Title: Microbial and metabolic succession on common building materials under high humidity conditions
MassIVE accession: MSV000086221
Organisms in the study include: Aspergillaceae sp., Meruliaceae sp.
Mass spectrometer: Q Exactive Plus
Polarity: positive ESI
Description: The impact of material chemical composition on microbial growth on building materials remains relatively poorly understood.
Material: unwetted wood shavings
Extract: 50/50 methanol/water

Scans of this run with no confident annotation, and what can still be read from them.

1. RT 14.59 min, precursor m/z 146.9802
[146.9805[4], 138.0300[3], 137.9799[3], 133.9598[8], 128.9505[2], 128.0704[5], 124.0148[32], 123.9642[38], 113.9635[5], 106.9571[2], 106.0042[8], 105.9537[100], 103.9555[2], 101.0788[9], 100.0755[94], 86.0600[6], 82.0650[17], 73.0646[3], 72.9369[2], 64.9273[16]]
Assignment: No confident match or formula.

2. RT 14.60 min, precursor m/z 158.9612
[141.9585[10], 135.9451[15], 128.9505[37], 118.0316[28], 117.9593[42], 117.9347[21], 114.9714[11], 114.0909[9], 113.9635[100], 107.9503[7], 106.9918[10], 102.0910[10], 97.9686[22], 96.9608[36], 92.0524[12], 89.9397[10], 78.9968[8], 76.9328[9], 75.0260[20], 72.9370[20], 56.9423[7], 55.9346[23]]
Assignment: Likely inorganic or metal-containing ion.

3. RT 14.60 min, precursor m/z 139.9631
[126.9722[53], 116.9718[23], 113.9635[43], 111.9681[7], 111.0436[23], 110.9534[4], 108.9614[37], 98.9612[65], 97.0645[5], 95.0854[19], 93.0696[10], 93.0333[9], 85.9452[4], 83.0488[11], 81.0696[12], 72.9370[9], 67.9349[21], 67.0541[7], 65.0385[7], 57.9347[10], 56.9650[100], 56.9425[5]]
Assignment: Likely inorganic or metal-containing ion.

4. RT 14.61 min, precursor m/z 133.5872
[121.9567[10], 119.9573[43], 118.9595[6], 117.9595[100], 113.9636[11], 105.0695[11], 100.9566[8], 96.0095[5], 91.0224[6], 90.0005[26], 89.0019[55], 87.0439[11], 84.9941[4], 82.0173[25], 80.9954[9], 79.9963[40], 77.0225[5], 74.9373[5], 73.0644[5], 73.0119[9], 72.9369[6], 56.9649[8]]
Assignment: No annotation.

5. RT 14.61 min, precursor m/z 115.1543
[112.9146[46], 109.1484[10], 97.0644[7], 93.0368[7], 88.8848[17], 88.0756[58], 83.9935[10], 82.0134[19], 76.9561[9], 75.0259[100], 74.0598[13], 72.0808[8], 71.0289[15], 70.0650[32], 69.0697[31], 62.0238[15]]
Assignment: No annotation.

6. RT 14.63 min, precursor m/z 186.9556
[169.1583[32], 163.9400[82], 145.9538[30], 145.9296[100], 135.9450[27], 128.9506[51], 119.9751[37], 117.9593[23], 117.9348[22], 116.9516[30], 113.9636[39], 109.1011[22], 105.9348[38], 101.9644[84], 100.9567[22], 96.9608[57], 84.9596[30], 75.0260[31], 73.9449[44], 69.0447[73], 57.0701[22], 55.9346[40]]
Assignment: Likely inorganic or metal-containing ion.

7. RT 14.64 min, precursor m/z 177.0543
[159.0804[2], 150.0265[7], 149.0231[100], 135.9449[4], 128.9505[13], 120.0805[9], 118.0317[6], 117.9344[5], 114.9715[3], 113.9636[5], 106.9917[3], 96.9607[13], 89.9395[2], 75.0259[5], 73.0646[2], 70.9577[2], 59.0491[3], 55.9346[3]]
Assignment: [M+H-H2O]+ of C10H10O4; best candidate, uncertain: Monoethyl phthalate, CCOC(=O)c1ccccc1C(=O)O.
Assigned peaks: 149.0231 C8H5O3+ (loss of C2H4)
Structure candidates for C10H10O4 [M+H-H2O]+, most likely first: Monoethyl phthalate, CCOC(=O)c1ccccc1C(=O)O 51% | none of these 49%

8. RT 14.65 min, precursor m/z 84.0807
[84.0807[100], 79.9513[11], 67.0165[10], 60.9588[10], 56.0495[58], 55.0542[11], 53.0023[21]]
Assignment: Ion formula C5H10N+; adduct and structure open. This scan alone may not settle the call.
Assigned peaks: 84.0807 precursor | 56.0495 C3H6N+ (loss of C2H4) | 55.0542 C4H7+ (loss of CH3N)
Structure candidates for C5H9N [M+H]+, most likely first: Pentanenitrile, CCCCC#N 14% | 2-Methylbutyronitrile, CCC(C)C#N 4% | 1-methyl-1-azaspiro[2.2]pentane, CN1CC12CC2 3% | none of these 79%

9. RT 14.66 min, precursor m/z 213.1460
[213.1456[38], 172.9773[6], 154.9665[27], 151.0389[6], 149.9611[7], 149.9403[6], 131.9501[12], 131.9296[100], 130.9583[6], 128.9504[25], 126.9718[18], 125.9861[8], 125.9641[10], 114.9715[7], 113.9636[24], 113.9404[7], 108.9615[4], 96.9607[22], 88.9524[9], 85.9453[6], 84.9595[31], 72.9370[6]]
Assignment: Ion formula C10H22NaO3+; adduct and structure open. Another ion of the same compound would help confirm this. Much of the strong signal is not assigned to this ion.

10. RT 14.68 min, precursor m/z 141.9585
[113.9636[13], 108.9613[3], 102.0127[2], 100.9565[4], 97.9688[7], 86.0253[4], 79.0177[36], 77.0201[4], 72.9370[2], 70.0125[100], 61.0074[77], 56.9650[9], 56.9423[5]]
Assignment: Losses from the precursor: CO to 113.9636.

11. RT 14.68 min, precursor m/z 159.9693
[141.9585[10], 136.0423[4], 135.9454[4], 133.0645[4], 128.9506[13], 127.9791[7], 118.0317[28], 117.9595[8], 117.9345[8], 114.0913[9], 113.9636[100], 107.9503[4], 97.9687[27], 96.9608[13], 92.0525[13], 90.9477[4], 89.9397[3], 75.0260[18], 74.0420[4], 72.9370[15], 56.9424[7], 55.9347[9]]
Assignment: Likely inorganic or metal-containing ion.

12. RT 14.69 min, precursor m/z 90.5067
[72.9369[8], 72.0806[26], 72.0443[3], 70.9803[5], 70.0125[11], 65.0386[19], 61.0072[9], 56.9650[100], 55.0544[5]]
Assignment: Unknown.

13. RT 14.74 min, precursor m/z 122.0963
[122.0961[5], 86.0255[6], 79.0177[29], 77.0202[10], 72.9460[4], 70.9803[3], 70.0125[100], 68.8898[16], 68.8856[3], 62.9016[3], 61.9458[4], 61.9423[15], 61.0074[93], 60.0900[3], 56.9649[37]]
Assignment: Ion formula probably C8H12N+. This spectrum alone may not be enough to confirm it. Much of the strong signal is not assigned to this ion.

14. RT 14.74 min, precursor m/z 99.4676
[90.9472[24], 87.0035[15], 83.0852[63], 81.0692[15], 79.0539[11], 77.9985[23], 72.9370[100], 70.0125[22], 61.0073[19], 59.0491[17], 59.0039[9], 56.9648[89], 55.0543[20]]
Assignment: Not annotated.

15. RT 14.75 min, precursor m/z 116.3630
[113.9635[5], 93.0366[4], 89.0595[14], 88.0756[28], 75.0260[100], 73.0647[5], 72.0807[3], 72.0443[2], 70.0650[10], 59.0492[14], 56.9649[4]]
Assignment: Unassigned.

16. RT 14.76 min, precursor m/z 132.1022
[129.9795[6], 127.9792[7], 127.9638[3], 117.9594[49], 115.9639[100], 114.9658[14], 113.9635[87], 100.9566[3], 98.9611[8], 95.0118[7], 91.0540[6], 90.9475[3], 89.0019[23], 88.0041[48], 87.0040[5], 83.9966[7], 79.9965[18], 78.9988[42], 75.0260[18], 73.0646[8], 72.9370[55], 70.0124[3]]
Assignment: Ion formula probably C6H14NO2+. This spectrum alone may not be enough to confirm it. Much of the strong signal is not assigned to this ion.

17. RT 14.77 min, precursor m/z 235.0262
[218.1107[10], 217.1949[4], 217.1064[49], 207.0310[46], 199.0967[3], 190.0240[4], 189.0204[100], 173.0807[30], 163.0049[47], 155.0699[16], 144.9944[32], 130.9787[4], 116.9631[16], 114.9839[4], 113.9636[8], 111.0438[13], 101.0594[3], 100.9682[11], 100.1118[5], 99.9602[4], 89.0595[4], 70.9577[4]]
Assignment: Probably not a sample metabolite as such: iron adduct ion, FeC7H15O5+. This scan alone may not settle the call.

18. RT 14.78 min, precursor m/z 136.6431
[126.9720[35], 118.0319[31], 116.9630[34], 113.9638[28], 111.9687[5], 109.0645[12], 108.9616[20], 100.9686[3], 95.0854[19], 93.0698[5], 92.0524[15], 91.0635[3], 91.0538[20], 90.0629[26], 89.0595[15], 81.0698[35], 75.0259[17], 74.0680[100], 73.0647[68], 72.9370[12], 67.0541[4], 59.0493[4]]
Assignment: No annotation.

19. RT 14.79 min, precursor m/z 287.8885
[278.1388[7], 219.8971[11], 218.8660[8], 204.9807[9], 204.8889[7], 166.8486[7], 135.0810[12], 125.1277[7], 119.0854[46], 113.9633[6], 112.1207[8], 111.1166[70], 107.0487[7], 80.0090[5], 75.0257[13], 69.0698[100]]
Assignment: Low-mass fragments fit 69.0698 C5H9+.

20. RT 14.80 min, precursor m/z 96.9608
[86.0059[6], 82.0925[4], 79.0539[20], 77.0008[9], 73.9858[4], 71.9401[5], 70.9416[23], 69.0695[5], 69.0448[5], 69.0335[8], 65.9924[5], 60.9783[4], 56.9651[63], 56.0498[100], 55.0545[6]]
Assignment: Unassigned.

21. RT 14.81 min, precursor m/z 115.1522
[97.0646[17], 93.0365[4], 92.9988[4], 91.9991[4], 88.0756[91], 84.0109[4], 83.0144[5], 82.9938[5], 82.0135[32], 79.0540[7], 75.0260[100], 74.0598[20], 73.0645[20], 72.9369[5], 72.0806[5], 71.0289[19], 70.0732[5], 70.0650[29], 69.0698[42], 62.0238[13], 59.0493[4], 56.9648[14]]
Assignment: Unknown.

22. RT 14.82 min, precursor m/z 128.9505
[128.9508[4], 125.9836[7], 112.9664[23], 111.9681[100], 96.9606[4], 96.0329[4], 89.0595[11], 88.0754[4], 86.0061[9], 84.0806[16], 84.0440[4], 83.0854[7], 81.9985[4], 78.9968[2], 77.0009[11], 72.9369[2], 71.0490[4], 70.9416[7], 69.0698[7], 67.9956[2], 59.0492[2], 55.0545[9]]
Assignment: Not annotated.
